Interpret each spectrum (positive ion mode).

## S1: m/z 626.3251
1) [110.071, 137] "C5H8N3+"
2) [116.071, 231] "C5H10NO2+"
3) [120.081, 173] "C8H10N+"
4) [183.148, 803] "C10H19N2O+"
5) [184.152, 101]
6) [188.047, 120]
7) [211.145, 458] "C11H19N2O2+"
8) [213.121, 95] "C5H17N4O5+"
9) [217.131, 112] "C8H17N4O3+"
10) [229.154, 337] "C11H21N2O3+"
11) [244.130, 240]
12) [245.128, 116] "C14H17N2O2+"
13) [251.148, 106]
14) [266.127, 136]
15) [273.135, 1000]
16) [274.137, 179]
17) [278.150, 104] "C14H20N3O3+"
18) [284.139, 95] "C16H18N3O2+"
19) [296.160, 101]
20) [301.128, 731]
21) [302.132, 102]
22) [326.205, 306]
23) [341.180, 129]
24) [342.179, 95]
25) [363.174, 147]
26) [365.211, 161]
27) [398.180, 162]
28) [415.221, 98]
Which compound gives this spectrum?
Ion C31H44N7O7+, likely [M+H]+ of C31H43N7O7; structure open. A better scan would help confirm this. (p = 0.79). Retention 4.7 min.

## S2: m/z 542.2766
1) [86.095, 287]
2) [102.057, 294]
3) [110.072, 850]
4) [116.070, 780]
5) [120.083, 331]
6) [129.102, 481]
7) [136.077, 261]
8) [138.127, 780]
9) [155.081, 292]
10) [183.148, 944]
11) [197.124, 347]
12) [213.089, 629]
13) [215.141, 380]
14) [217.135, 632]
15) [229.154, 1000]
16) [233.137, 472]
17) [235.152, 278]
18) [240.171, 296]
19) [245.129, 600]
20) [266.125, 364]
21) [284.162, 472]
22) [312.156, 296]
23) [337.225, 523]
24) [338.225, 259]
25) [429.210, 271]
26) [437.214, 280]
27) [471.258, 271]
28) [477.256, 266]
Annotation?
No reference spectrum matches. No confident formula. Small ions: 116.070 C5H10NO2+, 102.057 C4H8NO2+, 86.095 C5H12N+. Possible markers: 86.095 (leucine or isoleucine immonium). Retention 4.7 min.

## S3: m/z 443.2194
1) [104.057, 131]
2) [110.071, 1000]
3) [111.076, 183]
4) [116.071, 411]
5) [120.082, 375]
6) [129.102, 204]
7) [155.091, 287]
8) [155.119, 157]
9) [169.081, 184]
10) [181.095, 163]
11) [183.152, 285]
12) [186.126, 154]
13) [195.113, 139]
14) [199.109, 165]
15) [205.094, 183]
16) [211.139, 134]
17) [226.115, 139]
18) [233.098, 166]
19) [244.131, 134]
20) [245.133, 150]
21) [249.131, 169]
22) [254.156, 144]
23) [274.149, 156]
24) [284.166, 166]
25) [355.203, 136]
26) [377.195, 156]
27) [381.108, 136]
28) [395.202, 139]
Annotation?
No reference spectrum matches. No confident formula. Small ions: 116.071 C5H10NO2+. Retention 4.7 min.

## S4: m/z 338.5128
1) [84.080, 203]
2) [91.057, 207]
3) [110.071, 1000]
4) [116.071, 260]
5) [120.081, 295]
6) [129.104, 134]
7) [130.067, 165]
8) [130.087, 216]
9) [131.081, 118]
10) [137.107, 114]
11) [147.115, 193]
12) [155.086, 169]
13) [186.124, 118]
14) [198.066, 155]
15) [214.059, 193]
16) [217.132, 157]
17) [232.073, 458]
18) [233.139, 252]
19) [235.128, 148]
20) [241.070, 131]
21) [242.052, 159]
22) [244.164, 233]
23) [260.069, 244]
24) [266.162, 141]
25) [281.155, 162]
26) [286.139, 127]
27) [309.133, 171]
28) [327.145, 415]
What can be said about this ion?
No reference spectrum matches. No confident formula. Small ions: 129.104 C6H13N2O+, 116.071 C5H10NO2+, 84.080 C5H10N+. Possible markers: 84.080 (lysine or pipecolate immonium). Retention 4.7 min.

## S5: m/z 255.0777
1) [86.061, 74]
2) [88.954, 69]
3) [93.050, 84]
4) [103.057, 89]
5) [110.071, 180]
6) [120.082, 105]
7) [129.103, 88]
8) [137.070, 64]
9) [154.066, 219] "C11H8N+"
10) [154.820, 66]
11) [154.899, 64]
12) [155.073, 86]
13) [163.096, 71]
14) [169.139, 74]
15) [171.104, 76]
16) [173.093, 75]
17) [179.171, 69]
18) [180.074, 114]
19) [181.076, 1000] "C12H9N2+ (loss of C2H2O3)"
20) [182.064, 271]
21) [187.060, 92]
22) [209.073, 767] "C13H9N2O+ (loss of CH2O2)"
23) [227.081, 642] "C13H11N2O2+ (loss of CO)"
24) [228.087, 189]
25) [237.072, 69]
26) [238.122, 94]
27) [249.134, 67]
28) [250.170, 73]
Which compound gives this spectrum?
Best ion formula, uncertain: C14H11N2O3+. (p = 0.63). Retention 4.8 min.

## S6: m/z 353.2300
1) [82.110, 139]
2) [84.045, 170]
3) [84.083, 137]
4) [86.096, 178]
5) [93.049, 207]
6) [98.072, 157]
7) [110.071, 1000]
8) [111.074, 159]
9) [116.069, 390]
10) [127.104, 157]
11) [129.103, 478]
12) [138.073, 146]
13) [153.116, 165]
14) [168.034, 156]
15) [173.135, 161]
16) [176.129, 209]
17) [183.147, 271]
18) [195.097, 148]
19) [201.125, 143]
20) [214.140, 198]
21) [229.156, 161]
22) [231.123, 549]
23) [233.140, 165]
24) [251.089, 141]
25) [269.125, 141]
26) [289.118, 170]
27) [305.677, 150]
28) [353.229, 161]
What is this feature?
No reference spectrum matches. No confident formula. Small ions: 116.069 C5H10NO2+, 86.096 C5H12N+, 84.083 C5H10N+, 84.045 C4H6NO+. Possible markers: 86.096 (leucine or isoleucine immonium), 84.045 (glutamate or glutamine fragment). Retention 4.8 min.

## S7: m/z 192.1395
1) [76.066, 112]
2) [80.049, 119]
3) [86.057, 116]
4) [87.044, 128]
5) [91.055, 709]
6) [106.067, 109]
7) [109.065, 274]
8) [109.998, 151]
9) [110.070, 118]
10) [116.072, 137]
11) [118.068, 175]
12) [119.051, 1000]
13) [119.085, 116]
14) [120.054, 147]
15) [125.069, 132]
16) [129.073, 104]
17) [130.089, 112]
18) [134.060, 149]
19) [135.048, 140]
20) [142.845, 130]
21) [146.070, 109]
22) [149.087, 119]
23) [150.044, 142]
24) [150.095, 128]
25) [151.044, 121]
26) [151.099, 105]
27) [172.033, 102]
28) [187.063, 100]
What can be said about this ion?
Ion C12H18NO+, likely [M+H]+ of C12H17NO; structure open. Much of the strong signal is not assigned to this ion. Retention 4.8 min.

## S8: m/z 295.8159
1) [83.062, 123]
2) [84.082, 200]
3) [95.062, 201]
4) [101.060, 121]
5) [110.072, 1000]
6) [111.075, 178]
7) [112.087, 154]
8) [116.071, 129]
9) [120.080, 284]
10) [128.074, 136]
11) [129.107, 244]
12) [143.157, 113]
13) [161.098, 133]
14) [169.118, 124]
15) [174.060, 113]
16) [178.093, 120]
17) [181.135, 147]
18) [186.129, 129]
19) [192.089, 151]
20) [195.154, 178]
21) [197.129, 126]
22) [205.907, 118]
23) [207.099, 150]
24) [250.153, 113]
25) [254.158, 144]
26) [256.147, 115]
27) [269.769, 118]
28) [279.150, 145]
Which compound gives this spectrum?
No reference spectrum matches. No confident formula. Small ions: 95.062 C5H7N2+, 84.082 C5H10N+, 83.062 C4H7N2+. Possible markers: 84.082 (lysine or pipecolate immonium). Retention 4.9 min.

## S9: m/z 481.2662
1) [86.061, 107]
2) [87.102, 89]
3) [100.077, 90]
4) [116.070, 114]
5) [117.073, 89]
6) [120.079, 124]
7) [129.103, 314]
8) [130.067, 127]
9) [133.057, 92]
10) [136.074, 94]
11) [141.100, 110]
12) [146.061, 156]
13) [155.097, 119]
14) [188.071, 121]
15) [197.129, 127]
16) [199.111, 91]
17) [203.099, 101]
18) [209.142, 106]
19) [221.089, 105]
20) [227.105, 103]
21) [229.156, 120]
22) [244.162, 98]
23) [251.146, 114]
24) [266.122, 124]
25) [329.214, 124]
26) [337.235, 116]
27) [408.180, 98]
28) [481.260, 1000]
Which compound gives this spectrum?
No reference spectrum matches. No confident formula. Small ions: 116.070 C5H10NO2+, 86.061 C4H8NO+. Retention 4.9 min.

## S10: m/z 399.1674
1) [110.072, 46] "C5H8N3+"
2) [116.069, 38]
3) [127.089, 30]
4) [129.101, 36]
5) [130.099, 29]
6) [140.084, 29]
7) [141.055, 26]
8) [155.082, 28]
9) [167.060, 138] "C11H7N2+"
10) [169.073, 29]
11) [185.072, 245] "C11H9N2O+"
12) [186.075, 28]
13) [190.145, 28]
14) [195.056, 118] "C12H7N2O+"
15) [196.063, 30]
16) [213.067, 192] "C12H9N2O2+"
17) [213.098, 27]
18) [221.108, 34]
19) [225.136, 27]
20) [226.120, 30]
21) [248.119, 203] "C16H14N3+"
22) [248.150, 43]
23) [251.157, 34]
24) [261.169, 29]
25) [266.129, 1000] "C16H16N3O+"
26) [267.132, 239]
27) [294.124, 29]
28) [359.118, 41]
Identity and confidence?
Ion C20H23N4O5+, likely [M+H]+ of C20H22N4O5; structure open. A better scan would help confirm this. (p = 0.92). Retention 5.0 min.
Candidates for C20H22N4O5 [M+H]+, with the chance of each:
- CC(C)C(NC(=O)c1cc2c(cn1)[nH]c1ccccc12)C(=O)NC(CO)C(=O)O (in silico) 18%
- other 82%

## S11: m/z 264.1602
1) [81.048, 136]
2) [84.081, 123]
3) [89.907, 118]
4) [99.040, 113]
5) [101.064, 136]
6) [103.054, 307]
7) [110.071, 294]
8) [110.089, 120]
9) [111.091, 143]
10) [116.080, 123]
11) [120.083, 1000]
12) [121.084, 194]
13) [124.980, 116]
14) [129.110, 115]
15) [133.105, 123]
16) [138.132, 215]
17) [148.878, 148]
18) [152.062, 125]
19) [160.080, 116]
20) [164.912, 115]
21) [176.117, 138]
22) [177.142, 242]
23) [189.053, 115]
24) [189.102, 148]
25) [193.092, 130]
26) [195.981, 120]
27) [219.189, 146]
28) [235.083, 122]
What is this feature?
Composition C15H22NO3+; not identified further. A better scan would help confirm this. Much of the strong signal is not assigned to this ion. Retention 5.0 min.

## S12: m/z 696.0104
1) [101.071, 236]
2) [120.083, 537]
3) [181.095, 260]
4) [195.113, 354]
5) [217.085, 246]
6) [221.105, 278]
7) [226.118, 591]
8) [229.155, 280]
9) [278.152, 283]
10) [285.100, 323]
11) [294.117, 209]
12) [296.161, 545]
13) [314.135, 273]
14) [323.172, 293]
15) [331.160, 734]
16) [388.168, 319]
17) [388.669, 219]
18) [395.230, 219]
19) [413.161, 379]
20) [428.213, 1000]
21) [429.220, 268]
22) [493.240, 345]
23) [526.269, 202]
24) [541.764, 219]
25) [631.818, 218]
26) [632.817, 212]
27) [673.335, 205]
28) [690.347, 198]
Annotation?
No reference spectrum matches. No confident formula. Small ions: 101.071 C4H9N2O+. Retention 5.0 min.

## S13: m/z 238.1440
1) [87.047, 36]
2) [91.040, 38]
3) [91.055, 75] "C7H7+"
4) [92.900, 37]
5) [95.066, 41]
6) [95.083, 68]
7) [107.051, 55]
8) [108.084, 69]
9) [109.065, 152] "C7H9O+"
10) [110.071, 84]
11) [119.087, 101] "C9H11+"
12) [120.088, 60]
13) [121.064, 37]
14) [121.089, 75]
15) [122.095, 59] "C8H12N+"
16) [136.113, 236] "C9H14N+"
17) [137.096, 57] "C9H13O+"
18) [148.077, 206] "C9H10NO+ (loss of C4H10O2)"
19) [150.090, 63] "C9H12NO+ (loss of C4H8O2)"
20) [150.129, 51] "C10H16N+ (loss of C3H4O3)"
21) [166.090, 40]
22) [172.095, 44]
23) [178.123, 1000] "C11H16NO+ (loss of C2H4O2)"
24) [179.128, 194]
25) [179.160, 37]
26) [192.978, 37]
27) [236.215, 36]
28) [238.145, 113] "precursor"
Best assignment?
Ion C13H20NO3+, likely [M+H]+ of C13H19NO3; structure open. (p = 0.83). Retention 5.1 min.

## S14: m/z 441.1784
1) [98.059, 208]
2) [110.072, 952] "C5H8N3+"
3) [116.071, 566] "C5H10NO2+"
4) [120.078, 181]
5) [130.084, 206]
6) [142.057, 173]
7) [167.061, 224] "C11H7N2+"
8) [182.114, 211] "C5H16N3O4+"
9) [185.070, 390] "C11H9N2O+"
10) [213.066, 460] "C12H9N2O2+"
11) [217.134, 206] "C13H17N2O+"
12) [233.117, 203] "C14H17O3+"
13) [235.123, 306] "C16H15N2+"
14) [235.173, 209]
15) [266.129, 1000] "C16H16N3O+"
16) [266.166, 226] "C17H20N3+"
17) [267.130, 199]
18) [274.159, 312] "C20H20N+"
19) [277.179, 291]
20) [280.144, 586] "C17H18N3O+"
21) [281.150, 362] "C14H21N2O4+"
22) [301.151, 181]
23) [301.189, 179]
24) [368.206, 213]
25) [371.689, 337]
26) [377.188, 198]
27) [395.210, 174]
28) [438.243, 181]
Which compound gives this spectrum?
Ion C22H25N4O6+, likely [M+H]+ of C22H24N4O6; structure open. Likely class: Carboxylic acids and derivatives. A better scan would help confirm this. (p = 0.90). Retention 5.1 min.

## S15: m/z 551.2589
1) [110.070, 121] "C5H8N3+"
2) [120.082, 102] "C8H10N+"
3) [129.103, 88] "C6H13N2O+"
4) [136.077, 67] "C8H10NO+"
5) [147.075, 97]
6) [148.085, 58]
7) [162.114, 44] "C7H16NO3+"
8) [167.060, 46] "C11H7N2+"
9) [183.149, 56] "C10H19N2O+"
10) [185.073, 52]
11) [186.072, 48] "C3H12N3O6+"
12) [195.058, 51]
13) [196.056, 48] "C4H10N3O6+"
14) [213.067, 74] "C12H9N2O2+"
15) [229.156, 48] "C11H21N2O3+"
16) [237.127, 63] "C17H17O+"
17) [244.131, 162]
18) [255.134, 56]
19) [269.099, 46]
20) [278.133, 47] "C10H20N3O6+"
21) [280.145, 1000] "C17H18N3O+"
22) [281.150, 179]
23) [282.153, 46]
24) [308.140, 473] "C18H18N3O2+"
25) [309.144, 200]
26) [313.099, 54]
27) [329.140, 53]
28) [341.172, 65]
Identity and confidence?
Ion C28H35N6O6+, likely [M+H]+ of C28H34N6O6; structure open. (p = 0.88). Retention 5.2 min.

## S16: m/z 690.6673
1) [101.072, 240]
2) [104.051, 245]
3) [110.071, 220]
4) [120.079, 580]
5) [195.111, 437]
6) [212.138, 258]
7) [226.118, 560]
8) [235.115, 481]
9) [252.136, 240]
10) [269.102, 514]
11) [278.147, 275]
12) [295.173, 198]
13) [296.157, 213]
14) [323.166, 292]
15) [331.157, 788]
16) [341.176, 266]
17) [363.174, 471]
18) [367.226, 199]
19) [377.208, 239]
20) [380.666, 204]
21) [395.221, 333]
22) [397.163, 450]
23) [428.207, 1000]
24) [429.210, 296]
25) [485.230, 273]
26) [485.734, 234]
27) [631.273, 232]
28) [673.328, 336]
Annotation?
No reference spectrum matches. No confident formula. Small ions: 101.072 C4H9N2O+. Retention 5.2 min.

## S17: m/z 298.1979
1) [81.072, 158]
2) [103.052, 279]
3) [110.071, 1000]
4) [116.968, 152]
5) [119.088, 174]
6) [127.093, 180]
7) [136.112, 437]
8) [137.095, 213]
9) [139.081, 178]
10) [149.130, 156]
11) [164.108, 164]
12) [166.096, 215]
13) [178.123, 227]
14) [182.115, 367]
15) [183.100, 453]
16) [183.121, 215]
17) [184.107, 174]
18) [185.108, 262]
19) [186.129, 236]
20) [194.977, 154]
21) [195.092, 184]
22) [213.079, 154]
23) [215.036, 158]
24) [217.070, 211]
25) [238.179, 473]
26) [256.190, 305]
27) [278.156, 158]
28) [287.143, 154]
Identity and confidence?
Best ion formula, uncertain: C16H28NO4+. A better scan would help confirm this. Much of the strong signal is not assigned to this ion. Retention 5.2 min.

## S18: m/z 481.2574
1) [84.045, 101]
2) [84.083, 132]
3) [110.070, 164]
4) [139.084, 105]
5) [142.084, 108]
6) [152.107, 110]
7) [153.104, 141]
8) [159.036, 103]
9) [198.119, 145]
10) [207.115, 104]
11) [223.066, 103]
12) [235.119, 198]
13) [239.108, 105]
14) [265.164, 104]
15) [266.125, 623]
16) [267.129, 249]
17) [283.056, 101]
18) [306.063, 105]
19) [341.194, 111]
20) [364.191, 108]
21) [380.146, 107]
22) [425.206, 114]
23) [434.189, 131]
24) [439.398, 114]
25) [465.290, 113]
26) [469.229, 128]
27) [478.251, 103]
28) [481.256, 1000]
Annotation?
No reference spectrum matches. No confident formula. Small ions: 153.104 C8H13N2O+, 84.045 C4H6NO+. Possible markers: 84.045 (glutamate or glutamine fragment). Retention 5.3 min.

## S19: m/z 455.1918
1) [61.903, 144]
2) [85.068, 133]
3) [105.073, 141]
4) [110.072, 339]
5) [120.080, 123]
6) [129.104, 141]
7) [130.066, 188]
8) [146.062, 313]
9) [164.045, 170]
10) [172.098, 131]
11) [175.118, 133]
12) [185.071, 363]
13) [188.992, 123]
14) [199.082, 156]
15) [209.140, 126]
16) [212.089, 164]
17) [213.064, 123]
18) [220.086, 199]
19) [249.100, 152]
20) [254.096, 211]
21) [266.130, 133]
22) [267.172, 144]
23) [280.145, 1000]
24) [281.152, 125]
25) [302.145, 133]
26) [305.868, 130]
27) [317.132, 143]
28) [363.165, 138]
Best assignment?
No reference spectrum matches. Candidate ion formulas, none certain: C23H27N4O6+, score 0.16. Retention 5.4 min.

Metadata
Source given for the study: environmental samples
Acquired on: maXis
Preparation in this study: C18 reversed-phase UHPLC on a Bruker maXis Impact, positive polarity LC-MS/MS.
Material: bacterial isolate
Setting: cave
Study: Cave Bacteria Metabolic Profiling
